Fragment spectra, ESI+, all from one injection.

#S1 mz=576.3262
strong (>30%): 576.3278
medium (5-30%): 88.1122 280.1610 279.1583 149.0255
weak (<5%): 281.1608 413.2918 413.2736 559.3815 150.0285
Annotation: Fragments with one fitting formula: 88.1122 C5H14N+. Retention time: 93 s.

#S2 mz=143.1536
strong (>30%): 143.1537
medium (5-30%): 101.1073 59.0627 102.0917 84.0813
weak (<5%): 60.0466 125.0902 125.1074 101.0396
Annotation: C8H19N2+; most likely C8H18N2 as [M+H]+. No structure assigned. Retention time: 149 s.

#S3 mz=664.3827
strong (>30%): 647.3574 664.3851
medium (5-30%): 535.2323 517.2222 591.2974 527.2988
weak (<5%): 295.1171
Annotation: Mass differences fit NH3 to 647.3574. Retention time: 132 s.

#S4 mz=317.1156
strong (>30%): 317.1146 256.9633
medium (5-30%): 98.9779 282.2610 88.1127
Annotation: Best ion formula, uncertain: C16H22KO4+. This ion alone may not settle the call. Retention time: 139 s.

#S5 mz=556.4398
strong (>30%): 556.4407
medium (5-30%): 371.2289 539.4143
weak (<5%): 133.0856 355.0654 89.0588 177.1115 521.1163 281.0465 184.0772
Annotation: Tentatively Octaethylene glycol monododecyl ether, CCCCCCCCCCCCOCCOCCOCCOCCOCCOCCOCCOCCO or a related isomer (C28H58O9, [M+NH4]+). Likely class: Organooxygen compounds. Estimated probability 0.68. Retention time: 106 s.
Chance of each structure for C28H58O9 [M+NH4]+: Octaethylene glycol monododecyl ether, CCCCCCCCCCCCOCCOCCOCCOCCOCCOCCOCCOCCO (68%); other (32%)
Peak assignments: m/z 89.0588 C4H9O2+; m/z 133.0856 C6H13O3+; m/z 177.1115 C8H17O4+; m/z 371.2289 C16H35O9+; m/z 539.4143 C28H59O9+ (NH3 lost); m/z 556.4407 precursor

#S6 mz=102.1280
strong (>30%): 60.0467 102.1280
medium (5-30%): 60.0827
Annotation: Best ion formula, uncertain: C6H16N+. Retention time: 159 s.

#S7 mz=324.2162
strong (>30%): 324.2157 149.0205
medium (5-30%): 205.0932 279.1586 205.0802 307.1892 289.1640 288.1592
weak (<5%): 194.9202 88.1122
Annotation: Mass differences fit NH3 to 307.1892, C2H7N to 279.1586. Fragments with one fitting formula: 88.1122 C5H14N+. Retention time: 98 s.

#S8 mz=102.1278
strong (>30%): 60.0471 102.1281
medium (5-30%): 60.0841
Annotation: Best ion formula, uncertain: C6H16N+. Retention time: 138 s.

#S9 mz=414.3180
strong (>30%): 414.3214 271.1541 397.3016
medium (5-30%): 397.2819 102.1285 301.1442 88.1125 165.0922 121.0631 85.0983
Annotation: Best ion formula, uncertain: C23H44NO5+. A better scan would help confirm this. Retention time: 93 s.

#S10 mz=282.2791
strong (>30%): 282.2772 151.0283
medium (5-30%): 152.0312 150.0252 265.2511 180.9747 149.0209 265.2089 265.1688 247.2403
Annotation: Mass differences fit NH3 to 265.2511, H2O + NH3 to 247.2403. Retention time: 164 s.

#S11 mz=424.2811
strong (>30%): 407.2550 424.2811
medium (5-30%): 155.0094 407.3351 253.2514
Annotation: Formula candidates: C22H38N3O5+, score 0.69; C20H43NO6P+, score 0.30. If C22H38N3O5+: fragments: 407.2550 C22H35N2O5+, 253.2514 C17H33O+, 155.0094 C5H3N2O4+. Mass differences fit NH3 to 407.2550. Retention time: 110 s.

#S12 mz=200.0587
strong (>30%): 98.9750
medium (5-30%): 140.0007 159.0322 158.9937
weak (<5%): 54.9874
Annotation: Likely calcium adduct ion: CaC7H14NO3+. Estimated probability 0.58. Retention time: 138 s.

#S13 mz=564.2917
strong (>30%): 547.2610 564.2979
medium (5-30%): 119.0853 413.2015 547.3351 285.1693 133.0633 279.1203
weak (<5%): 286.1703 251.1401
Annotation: Best ion formula, uncertain: C33H42NO7+. A better scan would help confirm this. Retention time: 93 s.

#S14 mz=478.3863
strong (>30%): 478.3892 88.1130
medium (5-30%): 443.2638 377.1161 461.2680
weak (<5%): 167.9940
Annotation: Formula candidates: C29H52NO4+, score 0.30. Fragments with one fitting formula: 88.1130 C5H14N+. Retention time: 98 s.

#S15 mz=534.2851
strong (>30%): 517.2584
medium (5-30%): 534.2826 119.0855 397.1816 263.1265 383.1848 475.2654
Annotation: Mass differences fit NH3 to 517.2584. Fragments with one fitting formula: 119.0855 C9H11+. Retention time: 109 s.

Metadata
Run type: standard
Material: lipid standards
Method: positive mode
Title: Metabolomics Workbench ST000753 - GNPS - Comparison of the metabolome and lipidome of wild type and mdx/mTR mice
